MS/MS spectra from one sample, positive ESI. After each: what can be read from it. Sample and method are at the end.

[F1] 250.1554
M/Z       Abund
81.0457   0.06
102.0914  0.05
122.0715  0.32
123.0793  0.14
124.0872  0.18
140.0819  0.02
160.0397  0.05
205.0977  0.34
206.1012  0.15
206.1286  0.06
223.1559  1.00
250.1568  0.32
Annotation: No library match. Formula: undetermined. Neutral losses: C2H7N to 205.0977. Fragments with one fitting formula: 124.0872 C6H10N3+, 122.0715 C6H8N3+. tR 1.2 min.

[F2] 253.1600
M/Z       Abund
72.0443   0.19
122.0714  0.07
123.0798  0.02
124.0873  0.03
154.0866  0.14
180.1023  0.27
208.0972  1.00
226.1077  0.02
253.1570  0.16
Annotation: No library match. Formula: undetermined. tR 1.2 min.

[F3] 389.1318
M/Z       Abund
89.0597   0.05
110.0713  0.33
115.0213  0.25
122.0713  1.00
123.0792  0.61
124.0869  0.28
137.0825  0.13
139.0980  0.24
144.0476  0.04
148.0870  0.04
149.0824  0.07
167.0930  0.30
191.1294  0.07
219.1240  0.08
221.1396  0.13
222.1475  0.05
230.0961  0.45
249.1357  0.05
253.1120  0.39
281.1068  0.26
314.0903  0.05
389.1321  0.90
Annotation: Composition C17H22N2NaO7+; not identified further. This ion alone may not settle the call. tR 1.3 min.

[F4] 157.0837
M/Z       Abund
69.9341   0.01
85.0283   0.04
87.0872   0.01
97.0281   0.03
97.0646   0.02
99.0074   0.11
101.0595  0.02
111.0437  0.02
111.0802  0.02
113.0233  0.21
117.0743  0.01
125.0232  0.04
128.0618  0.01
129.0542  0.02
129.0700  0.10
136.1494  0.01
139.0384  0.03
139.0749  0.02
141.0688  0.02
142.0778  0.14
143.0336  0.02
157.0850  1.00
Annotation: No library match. Formula: undetermined. Fragments with one fitting formula: 129.0542 C6H9O3+, 111.0437 C6H7O2+, 101.0595 C5H9O2+, 97.0281 C5H5O2+, 85.0283 C4H5O2+. tR 1.3 min.

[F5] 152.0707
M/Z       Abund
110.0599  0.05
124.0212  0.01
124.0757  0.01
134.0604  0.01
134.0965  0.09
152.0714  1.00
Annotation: Ion C8H10NO2+, likely [M+H]+ of C8H9NO2; structure open. tR 1.3 min.

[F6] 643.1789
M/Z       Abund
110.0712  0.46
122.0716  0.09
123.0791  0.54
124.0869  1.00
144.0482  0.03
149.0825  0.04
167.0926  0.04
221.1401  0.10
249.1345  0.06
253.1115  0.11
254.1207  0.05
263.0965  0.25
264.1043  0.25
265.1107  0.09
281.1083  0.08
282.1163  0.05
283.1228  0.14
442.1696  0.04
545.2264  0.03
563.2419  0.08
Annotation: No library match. Formula: undetermined. Fragments with one fitting formula: 124.0869 C6H10N3+, 122.0716 C6H8N3+, 110.0712 C5H8N3+. Often a marker: 110.0712 (histidine immonium); isomers are possible. tR 1.5 min.

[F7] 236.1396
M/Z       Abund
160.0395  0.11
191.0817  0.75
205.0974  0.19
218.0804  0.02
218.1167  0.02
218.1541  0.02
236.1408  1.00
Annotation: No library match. Candidate ion formulas, none certain: C12H18N3O2+ (score 0.57, explains 54%). If C12H18N3O2+: assigned ions: 205.0974 C11H13N2O2+, 191.0817 C10H11N2O2+. Neutral losses: CH5N to 205.0974, C2H7N to 191.0817. tR 1.6 min.

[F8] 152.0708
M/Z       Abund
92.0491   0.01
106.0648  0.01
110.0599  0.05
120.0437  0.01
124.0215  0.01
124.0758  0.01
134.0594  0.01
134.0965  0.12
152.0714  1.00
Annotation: Ion C8H10NO2+, likely [M+H]+ of C8H9NO2; structure open. tR 1.9 min.

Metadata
Source given for the study: environmental samples
Mass spectrometer: Q Exactive
Preparation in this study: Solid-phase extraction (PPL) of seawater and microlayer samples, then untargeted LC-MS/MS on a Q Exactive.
Extract: solid-phase extraction (PPL)
Material: total organic matter
Setting: seaspray mesocosm
Study: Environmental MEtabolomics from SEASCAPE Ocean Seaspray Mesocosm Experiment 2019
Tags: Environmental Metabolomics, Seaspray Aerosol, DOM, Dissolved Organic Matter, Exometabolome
